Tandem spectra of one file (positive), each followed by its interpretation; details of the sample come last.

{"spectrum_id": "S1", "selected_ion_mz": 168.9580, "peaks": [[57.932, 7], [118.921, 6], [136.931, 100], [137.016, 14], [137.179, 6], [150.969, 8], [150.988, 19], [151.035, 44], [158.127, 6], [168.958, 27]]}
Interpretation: Likely inorganic or metal-containing ion. This scan alone may not settle the call. Eluted at 553 s.

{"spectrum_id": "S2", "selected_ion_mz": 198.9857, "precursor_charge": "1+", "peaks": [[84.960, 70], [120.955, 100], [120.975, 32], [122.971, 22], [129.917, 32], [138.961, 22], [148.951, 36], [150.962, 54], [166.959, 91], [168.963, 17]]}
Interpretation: Likely inorganic or metal-containing ion. This scan alone may not settle the call. Eluted at 268 s.

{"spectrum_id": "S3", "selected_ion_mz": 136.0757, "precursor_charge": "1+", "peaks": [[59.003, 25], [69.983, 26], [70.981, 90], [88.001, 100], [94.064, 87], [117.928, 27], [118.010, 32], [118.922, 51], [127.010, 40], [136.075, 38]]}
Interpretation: Best ion formula, uncertain: C8H10NO+. Some main peaks are unassigned, so the spectrum may be mixed. Eluted at 471 s.

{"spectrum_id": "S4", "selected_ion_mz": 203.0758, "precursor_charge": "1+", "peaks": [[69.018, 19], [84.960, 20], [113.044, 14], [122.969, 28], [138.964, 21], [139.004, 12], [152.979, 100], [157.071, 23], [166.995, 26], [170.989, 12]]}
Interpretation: Mass differences fit CH2O2 to 157.071. Eluted at 333 s.

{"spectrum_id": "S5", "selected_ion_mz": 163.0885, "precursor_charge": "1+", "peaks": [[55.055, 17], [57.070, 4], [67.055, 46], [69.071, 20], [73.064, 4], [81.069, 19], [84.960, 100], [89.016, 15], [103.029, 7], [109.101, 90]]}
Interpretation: Unassigned. Eluted at 554 s.

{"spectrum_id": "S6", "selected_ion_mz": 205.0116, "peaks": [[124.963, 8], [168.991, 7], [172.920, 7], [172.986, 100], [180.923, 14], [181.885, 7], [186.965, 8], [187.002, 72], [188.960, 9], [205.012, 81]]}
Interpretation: Mass differences fit H2O to 187.002, CH4O to 172.986. Ranked ion formulas (unconfirmed): C3H10O8P+ (score 0.57, explains 37%). If right, neutral C3H9O8P, [M+H]+. Under C3H10O8P+: assigned ions: 187.002 C3H8O7P+, 172.986 C2H6O7P+, 124.963 CH2O5P+. Eluted at 434 s.

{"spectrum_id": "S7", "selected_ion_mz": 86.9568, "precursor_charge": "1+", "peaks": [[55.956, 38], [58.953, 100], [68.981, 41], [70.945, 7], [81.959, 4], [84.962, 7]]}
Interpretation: Likely inorganic or metal-containing ion. Eluted at 290 s.

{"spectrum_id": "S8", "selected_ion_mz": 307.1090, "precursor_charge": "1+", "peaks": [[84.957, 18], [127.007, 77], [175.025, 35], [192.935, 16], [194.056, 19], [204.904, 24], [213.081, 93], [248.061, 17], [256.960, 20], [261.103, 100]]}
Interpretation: Best ion formula, uncertain: C18H15N2O3+. Some main peaks are unassigned, so the spectrum may be mixed. Eluted at 370 s.

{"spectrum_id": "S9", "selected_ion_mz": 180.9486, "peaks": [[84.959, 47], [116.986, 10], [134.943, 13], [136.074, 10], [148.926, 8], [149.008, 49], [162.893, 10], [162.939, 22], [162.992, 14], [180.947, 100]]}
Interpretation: Likely inorganic or metal-containing ion. Eluted at 313 s.

{"spectrum_id": "S10", "selected_ion_mz": 268.1908, "precursor_charge": "1+", "peaks": [[98.095, 29, "C6H12N+"], [107.048, 28, "C7H7O+"], [116.107, 29, "C6H14NO+"], [135.080, 41, "C9H11O+"], [209.939, 11], [210.147, 12, "C12H20NO2+ (loss of C3H6O)"], [212.925, 14], [232.170, 13, "C15H22NO+ (loss of 2 H2O)"], [250.182, 61, "C15H24NO2+ (loss of H2O)"], [268.190, 100, "precursor"]]}
Interpretation: Ion C15H26NO3+, likely [M+H]+ of C15H25NO3; structure open. Eluted at 339 s.

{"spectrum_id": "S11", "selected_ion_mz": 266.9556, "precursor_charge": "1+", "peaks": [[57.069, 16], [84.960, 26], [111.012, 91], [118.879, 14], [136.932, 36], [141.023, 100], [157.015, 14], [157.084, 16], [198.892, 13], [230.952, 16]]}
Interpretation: Mass differences fit C5H8 to 198.892. Eluted at 316 s.

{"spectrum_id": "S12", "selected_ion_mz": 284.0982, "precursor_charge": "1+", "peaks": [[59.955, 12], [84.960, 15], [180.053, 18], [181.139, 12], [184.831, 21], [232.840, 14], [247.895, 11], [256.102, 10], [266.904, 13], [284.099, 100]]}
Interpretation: Mass differences fit CO to 256.102. Eluted at 240 s.

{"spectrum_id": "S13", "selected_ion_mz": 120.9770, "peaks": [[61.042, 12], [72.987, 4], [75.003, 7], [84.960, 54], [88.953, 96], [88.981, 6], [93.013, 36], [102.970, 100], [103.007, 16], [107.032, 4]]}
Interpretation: Likely inorganic or metal-containing ion. This scan alone may not settle the call. Eluted at 356 s.

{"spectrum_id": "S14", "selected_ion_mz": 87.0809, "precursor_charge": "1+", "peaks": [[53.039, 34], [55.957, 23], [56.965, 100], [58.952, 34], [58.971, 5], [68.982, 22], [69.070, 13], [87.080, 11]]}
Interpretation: Ion C5H11O+, likely [M+H]+ of C5H10O; structure open. Some main peaks are unassigned, so the spectrum may be mixed. Eluted at 227 s.

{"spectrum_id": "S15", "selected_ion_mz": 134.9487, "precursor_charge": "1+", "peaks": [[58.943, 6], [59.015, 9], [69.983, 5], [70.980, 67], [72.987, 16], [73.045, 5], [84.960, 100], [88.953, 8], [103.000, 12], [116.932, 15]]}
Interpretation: Likely inorganic or metal-containing ion. Eluted at 538 s.

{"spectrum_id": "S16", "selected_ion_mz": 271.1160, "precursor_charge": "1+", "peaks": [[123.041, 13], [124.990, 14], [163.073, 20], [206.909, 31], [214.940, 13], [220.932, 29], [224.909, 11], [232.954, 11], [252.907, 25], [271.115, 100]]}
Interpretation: Best ion formula, uncertain: C11H20NaO6+. This spectrum alone may not be enough to confirm it. Some main peaks are unassigned, so the spectrum may be mixed. Eluted at 415 s.

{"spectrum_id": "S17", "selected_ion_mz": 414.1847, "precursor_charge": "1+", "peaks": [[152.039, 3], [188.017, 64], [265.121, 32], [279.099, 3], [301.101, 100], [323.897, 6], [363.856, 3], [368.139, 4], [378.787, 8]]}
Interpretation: Ranked ion formulas (unconfirmed): C22H28N3O3S+ (score 0.34, explains 63%). Eluted at 373 s.

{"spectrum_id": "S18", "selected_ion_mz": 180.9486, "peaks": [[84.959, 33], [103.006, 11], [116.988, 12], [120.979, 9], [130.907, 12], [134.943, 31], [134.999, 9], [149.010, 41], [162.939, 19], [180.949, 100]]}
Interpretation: Likely inorganic or metal-containing ion. This scan alone may not settle the call. Eluted at 375 s.

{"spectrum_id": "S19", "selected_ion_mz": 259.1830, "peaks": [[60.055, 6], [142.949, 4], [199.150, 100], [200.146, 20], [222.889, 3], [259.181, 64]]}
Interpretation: Ranked ion formulas (unconfirmed): C16H23N2O+ (score 0.20, explains 39%). Eluted at 238 s.

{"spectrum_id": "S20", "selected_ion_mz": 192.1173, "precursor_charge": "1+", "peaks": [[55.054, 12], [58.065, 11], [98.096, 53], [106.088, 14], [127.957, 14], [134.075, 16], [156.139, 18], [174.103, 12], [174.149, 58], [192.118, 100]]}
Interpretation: Mass differences fit HCl to 156.139. Eluted at 201 s.

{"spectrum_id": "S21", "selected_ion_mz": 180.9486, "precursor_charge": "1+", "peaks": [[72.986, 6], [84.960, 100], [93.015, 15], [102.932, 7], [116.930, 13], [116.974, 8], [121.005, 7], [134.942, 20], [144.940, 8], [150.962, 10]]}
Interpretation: Likely inorganic or metal-containing ion. Eluted at 344 s.

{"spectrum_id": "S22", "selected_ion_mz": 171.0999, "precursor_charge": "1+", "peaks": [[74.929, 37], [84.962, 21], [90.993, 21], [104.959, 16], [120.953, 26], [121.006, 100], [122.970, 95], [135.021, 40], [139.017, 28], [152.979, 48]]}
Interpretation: No confident match or formula. Eluted at 491 s.

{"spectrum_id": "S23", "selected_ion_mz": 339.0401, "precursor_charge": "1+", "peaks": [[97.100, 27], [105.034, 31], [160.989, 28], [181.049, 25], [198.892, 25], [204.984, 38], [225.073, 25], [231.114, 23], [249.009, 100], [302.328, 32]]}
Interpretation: Unassigned. Eluted at 544 s.

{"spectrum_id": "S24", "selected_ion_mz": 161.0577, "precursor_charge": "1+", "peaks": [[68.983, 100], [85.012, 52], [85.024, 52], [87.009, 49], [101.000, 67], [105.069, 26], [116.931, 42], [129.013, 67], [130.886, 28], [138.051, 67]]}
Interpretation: Unknown. Eluted at 534 s.

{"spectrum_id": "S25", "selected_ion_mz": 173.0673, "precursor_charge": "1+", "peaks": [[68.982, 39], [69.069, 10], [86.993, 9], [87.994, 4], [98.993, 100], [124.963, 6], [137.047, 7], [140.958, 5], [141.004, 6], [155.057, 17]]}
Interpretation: Mass differences fit H2O to 155.057. Eluted at 226 s.

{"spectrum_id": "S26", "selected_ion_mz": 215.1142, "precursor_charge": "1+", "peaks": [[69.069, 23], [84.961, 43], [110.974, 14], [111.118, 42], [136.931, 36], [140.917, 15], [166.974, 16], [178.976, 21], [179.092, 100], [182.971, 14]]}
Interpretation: Mass differences fit 2 H2O to 179.092. Eluted at 509 s.

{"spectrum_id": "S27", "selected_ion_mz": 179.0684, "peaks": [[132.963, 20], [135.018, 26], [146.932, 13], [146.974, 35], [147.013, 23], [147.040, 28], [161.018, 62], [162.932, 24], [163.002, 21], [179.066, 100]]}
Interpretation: Best ion formula, uncertain: C8H12NaO3+. This ion alone may not settle the call. Eluted at 536 s.

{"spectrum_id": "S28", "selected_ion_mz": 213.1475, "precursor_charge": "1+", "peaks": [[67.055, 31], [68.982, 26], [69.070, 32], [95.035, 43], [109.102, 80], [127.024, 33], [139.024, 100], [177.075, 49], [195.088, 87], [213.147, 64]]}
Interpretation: No confident match or formula. Eluted at 567 s.

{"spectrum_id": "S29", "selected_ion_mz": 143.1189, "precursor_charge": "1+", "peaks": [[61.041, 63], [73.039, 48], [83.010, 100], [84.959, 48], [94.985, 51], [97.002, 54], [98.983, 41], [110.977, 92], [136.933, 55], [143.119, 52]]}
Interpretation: Best ion formula, uncertain: C7H15N2O+. This scan alone may not settle the call. Some main peaks are unassigned, so the spectrum may be mixed. Eluted at 260 s.

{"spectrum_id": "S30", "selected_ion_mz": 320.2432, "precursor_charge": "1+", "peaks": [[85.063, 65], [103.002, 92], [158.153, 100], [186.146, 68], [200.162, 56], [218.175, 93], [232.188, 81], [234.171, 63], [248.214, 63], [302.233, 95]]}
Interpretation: Mass differences fit H2O to 302.233. Ranked ion formulas (unconfirmed): C16H34NO5+ (score 0.84, explains 45%). If right, neutral C16H33NO5, [M+H]+. Under C16H34NO5+: fragment formulas: 302.233 C16H32NO4+, 234.171 C11H24NO4+, 218.175 C11H24NO3+, 158.153 C9H20NO+, 103.002 C3H3O4+, 85.063 C5H9O+. Eluted at 492 s.

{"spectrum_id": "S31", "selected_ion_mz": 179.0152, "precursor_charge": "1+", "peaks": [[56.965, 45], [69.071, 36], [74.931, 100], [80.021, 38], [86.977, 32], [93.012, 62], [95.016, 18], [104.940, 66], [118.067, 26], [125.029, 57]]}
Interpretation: Not annotated. Eluted at 227 s.

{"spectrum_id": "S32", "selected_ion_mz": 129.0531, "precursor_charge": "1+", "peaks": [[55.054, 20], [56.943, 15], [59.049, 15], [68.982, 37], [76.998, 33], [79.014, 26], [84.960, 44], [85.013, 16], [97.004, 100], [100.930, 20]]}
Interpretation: Unassigned. Eluted at 331 s.

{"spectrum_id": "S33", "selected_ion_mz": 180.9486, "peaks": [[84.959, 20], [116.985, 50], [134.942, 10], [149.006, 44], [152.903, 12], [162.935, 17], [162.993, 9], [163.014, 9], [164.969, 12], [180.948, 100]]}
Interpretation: Likely inorganic or metal-containing ion. Eluted at 503 s.

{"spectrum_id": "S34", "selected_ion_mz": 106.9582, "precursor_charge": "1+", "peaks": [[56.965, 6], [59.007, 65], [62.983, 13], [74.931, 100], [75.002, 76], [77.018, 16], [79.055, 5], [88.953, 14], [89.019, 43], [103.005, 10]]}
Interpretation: Mass differences fit CH4O to 74.931. Eluted at 559 s.

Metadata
Mass spectrometer: 6545 Q-TOF LC/MS
Study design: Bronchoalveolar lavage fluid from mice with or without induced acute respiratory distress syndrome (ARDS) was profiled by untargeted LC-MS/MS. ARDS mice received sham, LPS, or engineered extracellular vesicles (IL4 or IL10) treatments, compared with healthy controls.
Run type: blank
Project: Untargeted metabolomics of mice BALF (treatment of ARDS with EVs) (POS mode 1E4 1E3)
